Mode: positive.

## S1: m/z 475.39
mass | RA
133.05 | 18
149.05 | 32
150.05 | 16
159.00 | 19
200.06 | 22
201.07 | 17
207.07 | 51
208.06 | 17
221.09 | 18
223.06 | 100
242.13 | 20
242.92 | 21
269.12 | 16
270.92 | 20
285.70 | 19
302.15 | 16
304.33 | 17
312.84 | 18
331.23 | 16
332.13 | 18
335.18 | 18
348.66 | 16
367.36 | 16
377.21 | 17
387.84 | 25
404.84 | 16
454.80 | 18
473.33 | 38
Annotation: Best ion formula, uncertain: C29H51N2O3+. RT 173 s.

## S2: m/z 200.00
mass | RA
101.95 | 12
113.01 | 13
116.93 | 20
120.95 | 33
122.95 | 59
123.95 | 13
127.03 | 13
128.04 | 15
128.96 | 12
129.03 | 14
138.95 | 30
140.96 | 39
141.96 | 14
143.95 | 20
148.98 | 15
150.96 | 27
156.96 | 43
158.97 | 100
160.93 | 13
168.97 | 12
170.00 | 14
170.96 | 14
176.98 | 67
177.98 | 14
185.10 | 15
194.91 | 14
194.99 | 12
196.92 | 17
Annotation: Likely inorganic or metal-containing ion. This scan alone may not settle the call. Confidence 0.78. RT 197 s.

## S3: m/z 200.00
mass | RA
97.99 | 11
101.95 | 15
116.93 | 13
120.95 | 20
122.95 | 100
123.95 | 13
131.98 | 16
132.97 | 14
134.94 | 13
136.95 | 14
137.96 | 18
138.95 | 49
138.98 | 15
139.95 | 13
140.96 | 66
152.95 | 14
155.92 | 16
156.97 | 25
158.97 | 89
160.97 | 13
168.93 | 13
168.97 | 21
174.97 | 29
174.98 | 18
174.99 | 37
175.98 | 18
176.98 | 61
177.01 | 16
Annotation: Likely inorganic or metal-containing ion. This scan alone may not settle the call. Confidence 0.78. RT 201 s.

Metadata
Organism: Acropora yongei
Instrument: maXis
Study design: Acropora yongei corals were examined for changes in platelet-activating factor (PAF) and related lipids under tissue growth, shading versus higher UV light, and competitive interactions.
Method: C18 UPLC, positive ESI, maXis Q-TOF
Extract: 70% methanol
Material: coral tissue extract
Dataset: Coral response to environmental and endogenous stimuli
